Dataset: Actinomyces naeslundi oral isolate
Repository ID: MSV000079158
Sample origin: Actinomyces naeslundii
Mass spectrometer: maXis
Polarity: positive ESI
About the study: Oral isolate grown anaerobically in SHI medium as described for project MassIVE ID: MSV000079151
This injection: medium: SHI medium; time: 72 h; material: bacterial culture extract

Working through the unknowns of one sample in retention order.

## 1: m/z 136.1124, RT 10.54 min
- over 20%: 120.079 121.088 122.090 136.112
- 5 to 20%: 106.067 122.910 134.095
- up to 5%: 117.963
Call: The ion is C9H14N+.

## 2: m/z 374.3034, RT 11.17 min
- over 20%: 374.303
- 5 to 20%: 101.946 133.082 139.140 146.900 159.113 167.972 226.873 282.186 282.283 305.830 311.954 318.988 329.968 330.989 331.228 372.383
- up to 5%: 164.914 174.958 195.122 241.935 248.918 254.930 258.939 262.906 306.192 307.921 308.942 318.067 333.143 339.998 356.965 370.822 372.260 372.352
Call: Tentative composition C22H41NNaO2+. Another ion of the same compound would help confirm this.

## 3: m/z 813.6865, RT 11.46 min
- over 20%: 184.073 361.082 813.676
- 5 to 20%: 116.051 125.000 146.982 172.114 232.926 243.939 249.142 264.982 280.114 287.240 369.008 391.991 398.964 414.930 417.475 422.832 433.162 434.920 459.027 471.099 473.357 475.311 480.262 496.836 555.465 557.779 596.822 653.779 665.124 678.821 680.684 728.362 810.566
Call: C47H94N2O6P+; most likely C47H93N2O6P as [M+H]+. No structure assigned.

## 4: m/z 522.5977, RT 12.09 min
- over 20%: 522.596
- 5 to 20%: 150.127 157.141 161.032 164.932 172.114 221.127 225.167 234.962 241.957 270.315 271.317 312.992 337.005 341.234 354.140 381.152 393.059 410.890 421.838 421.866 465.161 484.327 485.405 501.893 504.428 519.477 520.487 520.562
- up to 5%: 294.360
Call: Tentative composition C36H76N+.

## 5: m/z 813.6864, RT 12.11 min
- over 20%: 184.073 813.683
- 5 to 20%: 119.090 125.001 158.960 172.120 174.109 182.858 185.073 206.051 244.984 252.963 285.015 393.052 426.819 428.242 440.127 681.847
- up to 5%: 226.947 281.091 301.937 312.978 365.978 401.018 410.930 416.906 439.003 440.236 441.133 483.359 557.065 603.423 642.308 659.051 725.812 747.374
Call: Probably SM 42:2;O2, C47H93N2O6P, as [M+H]+. (p = 0.75).
Peak formulas, by exact mass: 184.073 C5H15NO4P+; 483.359 C28H52O4P+; 813.683 C47H94N2O6P+ (precursor)

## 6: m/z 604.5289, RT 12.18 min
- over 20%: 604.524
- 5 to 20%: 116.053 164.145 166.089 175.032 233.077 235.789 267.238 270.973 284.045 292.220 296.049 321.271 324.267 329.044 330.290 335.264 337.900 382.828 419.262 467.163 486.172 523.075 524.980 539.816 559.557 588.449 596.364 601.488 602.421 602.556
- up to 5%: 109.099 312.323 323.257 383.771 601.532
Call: Tentative composition C36H71NNaO4+. Another ion of the same compound would help confirm this.

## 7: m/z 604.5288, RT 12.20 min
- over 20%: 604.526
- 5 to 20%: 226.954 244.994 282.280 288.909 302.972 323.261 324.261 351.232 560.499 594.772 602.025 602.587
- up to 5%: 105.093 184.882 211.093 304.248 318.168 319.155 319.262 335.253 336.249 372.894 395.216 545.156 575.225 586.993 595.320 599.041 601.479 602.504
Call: Tentative composition C36H71NNaO4+. Another ion of the same compound would help confirm this.

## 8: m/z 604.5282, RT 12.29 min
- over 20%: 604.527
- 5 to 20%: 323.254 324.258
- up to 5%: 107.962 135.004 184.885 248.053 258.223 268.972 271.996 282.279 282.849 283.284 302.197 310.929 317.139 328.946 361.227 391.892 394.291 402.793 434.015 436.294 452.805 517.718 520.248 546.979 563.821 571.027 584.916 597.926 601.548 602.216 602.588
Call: Tentative composition C36H71NNaO4+. Another ion of the same compound would help confirm this.

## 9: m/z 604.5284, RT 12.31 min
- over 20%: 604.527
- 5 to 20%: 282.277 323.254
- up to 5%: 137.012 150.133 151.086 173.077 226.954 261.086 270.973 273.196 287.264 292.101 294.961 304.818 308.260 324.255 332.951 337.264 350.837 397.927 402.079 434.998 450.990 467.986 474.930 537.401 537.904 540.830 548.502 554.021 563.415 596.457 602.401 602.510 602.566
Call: Tentative composition C36H71NNaO4+. Another ion of the same compound would help confirm this.

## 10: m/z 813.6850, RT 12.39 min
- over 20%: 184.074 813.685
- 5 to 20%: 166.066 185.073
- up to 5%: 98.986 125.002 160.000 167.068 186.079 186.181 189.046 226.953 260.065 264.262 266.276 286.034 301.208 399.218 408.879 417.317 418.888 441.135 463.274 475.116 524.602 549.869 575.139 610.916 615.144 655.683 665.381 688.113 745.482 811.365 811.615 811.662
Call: The ion is C47H94N2O6P+.

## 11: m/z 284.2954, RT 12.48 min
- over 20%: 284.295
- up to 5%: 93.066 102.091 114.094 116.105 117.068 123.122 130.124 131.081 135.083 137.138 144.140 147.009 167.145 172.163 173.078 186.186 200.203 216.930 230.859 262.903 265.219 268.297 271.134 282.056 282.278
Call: Tentative composition C18H38NO+.

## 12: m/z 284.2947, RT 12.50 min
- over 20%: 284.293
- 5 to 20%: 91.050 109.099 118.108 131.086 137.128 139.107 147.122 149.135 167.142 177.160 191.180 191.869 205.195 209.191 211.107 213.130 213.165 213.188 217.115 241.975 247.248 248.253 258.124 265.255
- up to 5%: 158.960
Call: Tentative composition C18H38NO+.

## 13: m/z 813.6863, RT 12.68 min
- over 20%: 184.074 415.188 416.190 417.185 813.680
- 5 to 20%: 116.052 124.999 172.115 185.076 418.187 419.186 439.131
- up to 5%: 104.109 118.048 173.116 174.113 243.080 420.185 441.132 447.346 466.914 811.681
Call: The ion is C47H94N2O6P+.

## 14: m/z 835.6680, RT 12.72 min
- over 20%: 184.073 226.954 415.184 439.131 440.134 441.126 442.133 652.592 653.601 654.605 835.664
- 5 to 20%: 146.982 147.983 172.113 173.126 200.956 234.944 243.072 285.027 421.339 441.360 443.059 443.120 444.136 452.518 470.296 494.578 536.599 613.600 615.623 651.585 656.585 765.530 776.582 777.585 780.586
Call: Tentative composition C47H93N2NaO6P+. Another ion of the same compound would help confirm this.

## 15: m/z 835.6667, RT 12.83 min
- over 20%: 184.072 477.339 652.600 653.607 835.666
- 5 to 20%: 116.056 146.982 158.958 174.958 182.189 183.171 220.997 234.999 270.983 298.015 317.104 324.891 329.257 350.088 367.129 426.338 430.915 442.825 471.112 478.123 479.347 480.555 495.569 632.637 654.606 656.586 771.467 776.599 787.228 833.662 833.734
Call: Tentative composition C47H93N2NaO6P+. Another ion of the same compound would help confirm this.
